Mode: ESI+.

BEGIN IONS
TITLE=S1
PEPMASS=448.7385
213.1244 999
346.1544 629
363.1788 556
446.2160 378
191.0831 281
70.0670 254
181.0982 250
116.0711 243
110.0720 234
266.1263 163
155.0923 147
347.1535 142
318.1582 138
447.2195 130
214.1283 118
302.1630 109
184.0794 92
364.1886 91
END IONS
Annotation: Fragments with one fitting formula: 116.0711 C5H10NO2+, 70.0670 C4H8N+. Often a marker: 70.0670 (proline immonium); isomers are possible. tR 175 s.

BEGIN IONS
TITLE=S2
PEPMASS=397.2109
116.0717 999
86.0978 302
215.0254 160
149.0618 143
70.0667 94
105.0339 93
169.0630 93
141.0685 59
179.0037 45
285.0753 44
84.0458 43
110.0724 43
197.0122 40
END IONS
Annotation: Likely formula C18H28N4O6 ([M+H]+, ion C18H29N4O6+). A better scan would help confirm this. Estimated probability 0.81. tR 183 s.
Structure candidates for C18H28N4O6 [M+H]+, most likely first: CC(C)CC(NC(=O)CNC(=O)C1CCC(=O)N1)C(=O)N1CCCC1C(=O)O (in silico) 0.12 | CCC(C)C(NC(=O)CNC(=O)C1CCC(=O)N1)C(=O)N1CCCC1C(=O)O (in silico) 0.05 | none of these 0.83
Annotated peaks: 70.0667 C4H8N+ | 84.0458 C4H6NO+ | 86.0978 C5H12N+ | 105.0339 C7H5O+ | 110.0724 C5H8N3+ | 116.0717 C5H10NO2+ | 141.0685 C11H9+ | 149.0618 C9H9O2+

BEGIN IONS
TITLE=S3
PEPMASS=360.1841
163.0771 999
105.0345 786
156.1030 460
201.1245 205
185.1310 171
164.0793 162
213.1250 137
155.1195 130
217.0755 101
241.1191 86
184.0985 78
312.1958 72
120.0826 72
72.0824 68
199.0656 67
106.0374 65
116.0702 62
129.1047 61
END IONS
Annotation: Best ion formula, uncertain: C20H26NO5+. A better scan would help confirm this. Estimated probability 0.74. tR 183 s.
Annotated peaks: 105.0345 C7H5O+ | 156.1030 C8H14NO2+ | 163.0771 C10H11O2+ loss of C10H15NO3 | 184.0985 C9H14NO3+ loss of C11H12O2 | 185.1310 C14H17+ loss of C6H9NO5

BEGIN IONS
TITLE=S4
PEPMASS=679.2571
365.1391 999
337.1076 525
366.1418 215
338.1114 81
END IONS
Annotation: Candidate ion formulas, none certain: C33H43O15+, score 0.32. tR 183 s.

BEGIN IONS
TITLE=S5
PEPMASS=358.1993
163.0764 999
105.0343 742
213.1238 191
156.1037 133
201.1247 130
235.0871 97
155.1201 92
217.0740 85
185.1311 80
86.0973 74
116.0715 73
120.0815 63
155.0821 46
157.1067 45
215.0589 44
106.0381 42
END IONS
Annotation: Best ion formula, uncertain: C21H28NO4+. Estimated probability 0.81. tR 185 s.
Annotated peaks: 86.0973 C5H12N+ | 105.0343 C7H5O+ | 116.0715 C5H10NO2+ | 120.0815 C8H10N+ | 156.1037 C8H14NO2+ | 163.0764 C10H11O2+ loss of C11H17NO2 | 185.1311 C14H17+ loss of C7H11NO4

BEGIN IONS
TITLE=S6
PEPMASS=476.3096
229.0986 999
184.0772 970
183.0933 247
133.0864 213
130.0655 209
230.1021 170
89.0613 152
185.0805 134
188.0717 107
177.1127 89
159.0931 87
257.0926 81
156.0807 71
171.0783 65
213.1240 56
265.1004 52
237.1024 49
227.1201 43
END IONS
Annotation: Fragments with one fitting formula: 89.0613 C4H9O2+. Often a marker: 89.0613 (polyethylene glycol unit); isomers are possible. Candidate ion formulas, none certain: C24H47NO6P+, score 0.09. tR 187 s.

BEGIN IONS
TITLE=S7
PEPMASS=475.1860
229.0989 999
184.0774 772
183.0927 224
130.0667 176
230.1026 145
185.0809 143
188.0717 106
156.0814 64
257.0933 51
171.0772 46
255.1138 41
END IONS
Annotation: Likely formula C22H26N4O8 ([M+H]+, ion C22H27N4O8+). Estimated probability 0.75. tR 188 s.
Structure candidates for C22H26N4O8 [M+H]+, most likely first: CC(NC(=O)C1(C)NC(C(=O)O)Cc2c1[nH]c1ccccc21)C(=O)NC(CCC(=O)O)C(=O)O (in silico) 0.19 | none of these 0.81
Annotated peaks: 130.0667 C9H8N+ | 156.0814 C11H10N+ | 171.0772 C7H11N2O3+ | 183.0927 C12H11N2+ | 184.0774 C12H10NO+ | 188.0717 C11H10NO2+ | 255.1138 C15H15N2O2+ | 257.0933 C14H13N2O3+

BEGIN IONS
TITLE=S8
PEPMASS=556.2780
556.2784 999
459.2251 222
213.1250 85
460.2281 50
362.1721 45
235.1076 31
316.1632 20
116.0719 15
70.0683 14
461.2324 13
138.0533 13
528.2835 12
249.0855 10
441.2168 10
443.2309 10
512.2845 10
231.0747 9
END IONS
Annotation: Likely formula C26H39N5O7 ([M+Na]+, ion C26H39N5NaO7+). Estimated probability 0.73. tR 189 s.
Annotated peaks: 116.0719 C5H10NO2+ | 512.2845 C25H39N5NaO5+ loss of CO2 | 528.2835 C25H39N5NaO6+ loss of CO | 556.2784 C26H39N5NaO7+ precursor

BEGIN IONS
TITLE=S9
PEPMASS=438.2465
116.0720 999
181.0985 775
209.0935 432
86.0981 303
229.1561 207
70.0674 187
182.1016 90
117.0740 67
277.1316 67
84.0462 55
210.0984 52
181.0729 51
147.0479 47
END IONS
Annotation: Fragments with one fitting formula: 116.0720 C5H10NO2+, 86.0981 C5H12N+, 84.0462 C4H6NO+. Often a marker: 86.0981 (leucine or isoleucine immonium); isomers are possible. tR 194 s.

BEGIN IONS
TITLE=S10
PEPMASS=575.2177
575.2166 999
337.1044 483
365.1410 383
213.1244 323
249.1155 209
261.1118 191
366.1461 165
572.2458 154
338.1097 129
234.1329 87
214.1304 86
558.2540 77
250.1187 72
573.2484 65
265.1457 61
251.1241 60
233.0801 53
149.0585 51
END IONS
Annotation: Likely Lyoniside, COc1cc(C2c3c(cc(OC)c(O)c3OC)CC(CO)C2COC2OCC(O)C(O)C2O)cc(OC)c1O or a close isomer (C27H36O12, [M+Na]+). A better scan would help confirm this. Estimated probability 0.71. tR 197 s.
Structure candidates for C27H36O12 [M+Na]+, most likely first: Lyoniside, COc1cc(C2c3c(cc(OC)c(O)c3OC)CC(CO)C2COC2OCC(O)C(O)C2O)cc(OC)c1O 0.21 | COc1cc(C2c3c(cc(OC)c(OC4OCC(O)C(O)C4O)c3OC)CC(CO)C2CO)cc(OC)c1O 0.04 | none of these 0.75
Annotated peaks: 213.1244 C13H18NaO+ | 249.1155 C14H17O4+ | 251.1241 C12H20NaO4+ | 265.1457 C15H21O4+ | 337.1044 C18H18NaO5+ | 575.2166 C27H36NaO12+ precursor

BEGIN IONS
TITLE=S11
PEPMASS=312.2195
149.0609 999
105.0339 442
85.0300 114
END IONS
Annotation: Best ion formula, uncertain: C17H30NO4+. A better scan would help confirm this. Estimated probability 0.90. tR 199 s.
Annotated peaks: 85.0300 C4H5O2+ | 105.0339 C7H5O+ | 149.0609 C9H9O2+ loss of C8H21NO2

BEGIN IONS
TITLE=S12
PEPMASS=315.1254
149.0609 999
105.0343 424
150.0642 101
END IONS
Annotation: Likely Diethylene glycol dibenzoate, O=C(OCCOCCOC(=O)c1ccccc1)c1ccccc1 or a close isomer (C18H18O5, [M+H]+). Estimated probability 0.89. tR 201 s.
Structure candidates for C18H18O5 [M+H]+, most likely first: Diethylene glycol dibenzoate, O=C(OCCOCCOC(=O)c1ccccc1)c1ccccc1 0.48 | none of these 0.52
Annotated peaks: 105.0343 C7H5O+ | 149.0609 C9H9O2+ loss of C9H10O3

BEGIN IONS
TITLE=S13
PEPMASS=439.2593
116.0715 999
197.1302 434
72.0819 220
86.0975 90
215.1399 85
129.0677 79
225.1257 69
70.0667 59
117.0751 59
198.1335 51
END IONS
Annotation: Likely formula C21H34N4O6 ([M+H]+, ion C21H35N4O6+). A better scan would help confirm this. Estimated probability 0.81. tR 204 s.
Annotated peaks: 70.0667 C4H8N+ | 72.0819 C4H10N+ | 86.0975 C5H12N+ | 116.0715 C5H10NO2+ | 129.0677 C5H9N2O2+ | 197.1302 C10H17N2O2+ | 215.1399 C10H19N2O3+

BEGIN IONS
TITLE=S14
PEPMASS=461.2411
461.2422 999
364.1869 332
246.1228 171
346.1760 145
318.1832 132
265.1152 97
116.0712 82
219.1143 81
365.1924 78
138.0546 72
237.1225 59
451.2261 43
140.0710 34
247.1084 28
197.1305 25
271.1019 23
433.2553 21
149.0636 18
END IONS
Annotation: Best ion formula, uncertain: C21H34N4NaO6+. Another ion of the same compound would help confirm this. Estimated probability 0.68. tR 204 s.
Annotated peaks: 116.0712 C5H10NO2+ | 140.0710 C7H10NO2+ | 461.2422 C21H34N4NaO6+ precursor

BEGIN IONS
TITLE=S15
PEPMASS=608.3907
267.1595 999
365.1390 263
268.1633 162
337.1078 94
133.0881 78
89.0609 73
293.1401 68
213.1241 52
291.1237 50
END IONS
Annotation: Tentatively HO-PEG13-OH, OCCOCCOCCOCCOCCOCCOCCOCCOCCOCCOCCOCCOCCO (C26H54O14, [M+NH4]+). Estimated probability 0.69. tR 205 s.
Structure candidates for C26H54O14 [M+NH4]+, most likely first: HO-PEG13-OH, OCCOCCOCCOCCOCCOCCOCCOCCOCCOCCOCCOCCOCCO 0.69 | none of these 0.31
Annotated peaks: 89.0609 C4H9O2+ | 267.1595 C15H23O4+ | 291.1237 C16H19O5+ | 293.1401 C16H21O5+

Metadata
Organism: Homo sapiens
MS platform: maXis
Study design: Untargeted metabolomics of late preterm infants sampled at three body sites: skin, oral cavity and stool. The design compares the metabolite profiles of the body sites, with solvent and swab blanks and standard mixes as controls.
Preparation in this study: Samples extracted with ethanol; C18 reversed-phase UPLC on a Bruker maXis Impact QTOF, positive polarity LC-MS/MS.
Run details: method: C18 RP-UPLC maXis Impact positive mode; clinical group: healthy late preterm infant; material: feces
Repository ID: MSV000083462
